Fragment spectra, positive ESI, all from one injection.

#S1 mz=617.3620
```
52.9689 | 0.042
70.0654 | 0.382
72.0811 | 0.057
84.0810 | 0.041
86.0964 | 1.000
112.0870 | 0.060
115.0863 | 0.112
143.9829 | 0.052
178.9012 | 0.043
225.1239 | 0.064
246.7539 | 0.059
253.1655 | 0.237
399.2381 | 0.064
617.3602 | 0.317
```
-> C26H49N8O9+; most likely C26H48N8O9 as [M+H]+. No structure assigned. RT = 2.5 min.
Peak formulas, by exact mass: 70.0654 C4H8N+; 72.0811 C4H10N+; 84.0810 C5H10N+; 86.0964 C5H12N+; 112.0870 C5H10N3+; 115.0863 C5H11N2O+; 225.1239 C11H17N2O3+; 253.1655 C12H21N4O2+; 617.3602 C26H49N8O9+ precursor

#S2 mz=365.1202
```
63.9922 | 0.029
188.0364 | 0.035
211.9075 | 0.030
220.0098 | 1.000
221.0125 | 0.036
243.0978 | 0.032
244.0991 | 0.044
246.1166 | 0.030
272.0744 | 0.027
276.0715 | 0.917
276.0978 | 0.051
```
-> No confident match or formula. RT = 3.0 min

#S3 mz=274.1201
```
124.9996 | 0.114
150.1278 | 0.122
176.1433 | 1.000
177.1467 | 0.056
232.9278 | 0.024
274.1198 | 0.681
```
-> Candidate ion formulas, none certain: C12H21NO4P+ 0.47. Precursor loses H3PO4 to 176.1433. Fragments with one fitting formula: 150.1278 C10H16N+. RT = 2.0 min

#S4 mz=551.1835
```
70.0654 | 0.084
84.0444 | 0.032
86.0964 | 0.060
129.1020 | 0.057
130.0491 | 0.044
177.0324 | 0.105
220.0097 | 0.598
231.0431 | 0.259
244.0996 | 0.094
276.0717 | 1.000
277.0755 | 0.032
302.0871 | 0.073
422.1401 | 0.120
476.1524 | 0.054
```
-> Candidate ion formulas, none certain: C29H31N2O7S+ 0.11. Precursor loses C5H7NO3 to 422.1401. Fragments with one fitting formula: 129.1020 C6H13N2O+, 86.0964 C5H12N+, 70.0654 C4H8N+. RT = 3.0 min

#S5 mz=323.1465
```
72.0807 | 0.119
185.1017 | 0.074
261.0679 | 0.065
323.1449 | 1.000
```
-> Best ion formula, uncertain: C15H24NaO6+. A better scan would help confirm this. RT = 2.0 min

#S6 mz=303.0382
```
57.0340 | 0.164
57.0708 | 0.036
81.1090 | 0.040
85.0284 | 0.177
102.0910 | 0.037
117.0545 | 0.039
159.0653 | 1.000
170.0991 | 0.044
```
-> Fragments with one fitting formula: 159.0653 C7H11O4+, 85.0284 C4H5O2+, 57.0340 C3H5O+. RT = 3.0 min

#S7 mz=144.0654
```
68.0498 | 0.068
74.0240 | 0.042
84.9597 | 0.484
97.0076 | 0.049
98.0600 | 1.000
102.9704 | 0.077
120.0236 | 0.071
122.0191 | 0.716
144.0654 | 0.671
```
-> Best ion formula, uncertain: C6H10NO3+. Possibly formed in the source. RT = 1.0 min

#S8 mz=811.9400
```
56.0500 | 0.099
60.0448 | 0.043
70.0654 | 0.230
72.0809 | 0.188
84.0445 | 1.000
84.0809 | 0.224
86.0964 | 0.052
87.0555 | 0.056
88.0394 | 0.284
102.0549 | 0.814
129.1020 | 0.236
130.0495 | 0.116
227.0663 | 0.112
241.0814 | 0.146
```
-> Fragments with one fitting formula: 130.0495 C5H8NO3+, 129.1020 C6H13N2O+, 102.0549 C4H8NO2+, 88.0394 C3H6NO2+, 87.0555 C3H7N2O+, 86.0964 C5H12N+, 84.0809 C5H10N+, 84.0445 C4H6NO+, 72.0809 C4H10N+, 70.0654 C4H8N+, 56.0500 C3H6N+. Possible markers: 84.0809 (lysine or pipecolate immonium), 84.0445 (glutamate or glutamine fragment), 70.0654 (proline immonium). RT = 2.9 min

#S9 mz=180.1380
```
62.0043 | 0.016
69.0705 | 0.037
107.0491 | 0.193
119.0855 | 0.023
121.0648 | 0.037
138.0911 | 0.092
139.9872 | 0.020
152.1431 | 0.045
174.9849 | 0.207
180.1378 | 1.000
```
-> Composition C11H18NO+; not identified further. RT = 2.8 min.
Peak formulas, by exact mass: 69.0705 C5H9+; 107.0491 C7H7O+ (C4H11N lost); 119.0855 C9H11+ (C2H7NO lost); 121.0648 C8H9O+ (C3H9N lost); 138.0911 C8H12NO+ (C3H6 lost); 152.1431 C10H18N+ (CO lost); 180.1378 C11H18NO+ precursor

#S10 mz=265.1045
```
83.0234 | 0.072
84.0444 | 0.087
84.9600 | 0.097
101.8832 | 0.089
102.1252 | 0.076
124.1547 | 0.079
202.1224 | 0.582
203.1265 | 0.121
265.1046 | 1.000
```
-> Best ion formula, uncertain: C12H18NaO5+. Possibly formed in the source. RT = 2.7 min

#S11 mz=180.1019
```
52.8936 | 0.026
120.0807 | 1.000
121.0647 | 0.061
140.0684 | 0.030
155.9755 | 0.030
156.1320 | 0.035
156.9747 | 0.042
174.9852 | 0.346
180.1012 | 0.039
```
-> [M+H]+ of C10H13NO2; best candidate, uncertain: Methyl l-phenylalaninate, COC(=O)C(N)Cc1ccccc1. RT = 1.4 min.
Ranked candidates for C10H13NO2 [M+H]+: Methyl l-phenylalaninate, COC(=O)C(N)Cc1ccccc1 51%; none of these 49%
Peak formulas, by exact mass: 120.0807 C8H10N+ (C2H4O2 lost); 121.0647 C8H9O+ (C2H5NO lost); 180.1012 C10H14NO2+ precursor

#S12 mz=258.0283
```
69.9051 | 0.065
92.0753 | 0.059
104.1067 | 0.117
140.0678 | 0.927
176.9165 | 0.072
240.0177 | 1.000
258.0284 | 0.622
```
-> Precursor loses H2O to 240.0177. RT = 1.3 min

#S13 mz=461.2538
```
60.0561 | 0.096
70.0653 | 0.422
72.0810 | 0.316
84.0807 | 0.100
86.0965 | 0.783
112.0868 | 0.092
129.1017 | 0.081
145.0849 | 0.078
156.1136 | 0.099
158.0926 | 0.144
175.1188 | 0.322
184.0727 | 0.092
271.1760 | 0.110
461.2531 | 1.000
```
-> C19H37N6O5S+; most likely C19H36N6O5S as [M+H]+. No structure assigned. RT = 2.5 min.
Peak formulas, by exact mass: 70.0653 C4H8N+; 72.0810 C4H10N+; 84.0807 C5H10N+; 86.0965 C5H12N+; 112.0868 C5H10N3+; 129.1017 C6H13N2O+; 156.1136 C7H14N3O+; 158.0926 C6H12N3O2+; 175.1188 C6H15N4O2+; 271.1760 C12H23N4O3+; 461.2531 C19H37N6O5S+ precursor

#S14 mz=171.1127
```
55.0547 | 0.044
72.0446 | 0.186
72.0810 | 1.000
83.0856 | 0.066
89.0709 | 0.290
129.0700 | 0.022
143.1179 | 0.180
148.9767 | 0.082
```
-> C8H15N2O2+; most likely C8H14N2O2 as [M+H]+. No structure assigned. Likely class: Carboxylic acids and derivatives. RT = 2.6 min.
Ranked candidates for C8H14N2O2 [M+H]+: 2-methyl-5-propan-2-yl-2,5-dihydropyrazine-3,6-diol, CC1N=C(O)C(C(C)C)N=C1O 35%; none of these 65%
Peak formulas, by exact mass: 55.0547 C4H7+; 72.0446 C3H6NO+ (C5H9NO lost); 72.0810 C4H10N+ (C4H5NO2 lost); 83.0856 C6H11+ (C2H4N2O2 lost); 89.0709 C3H9N2O+ (C5H6O lost); 143.1179 C7H15N2O+ (CO lost)

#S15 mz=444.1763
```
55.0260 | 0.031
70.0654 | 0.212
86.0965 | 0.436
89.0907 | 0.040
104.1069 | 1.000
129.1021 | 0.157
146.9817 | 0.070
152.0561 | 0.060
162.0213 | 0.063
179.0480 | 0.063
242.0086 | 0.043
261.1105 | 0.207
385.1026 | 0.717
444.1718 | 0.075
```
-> Precursor loses C3H9N to 385.1026. Fragments with one fitting formula: 129.1021 C6H13N2O+, 104.1069 C5H14NO+, 86.0965 C5H12N+, 70.0654 C4H8N+. Possible markers: 104.1069 (choline), 86.0965 (leucine or isoleucine immonium), 70.0654 (proline immonium). RT = 2.6 min

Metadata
Sample origin: Mus musculus
MS platform: Q Exactive
Preparation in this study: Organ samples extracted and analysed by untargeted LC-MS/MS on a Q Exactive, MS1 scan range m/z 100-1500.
Material: thymus
Sex: female
Title: ABX 3D Mouse Plates 22-28
Tags: 3DMouse
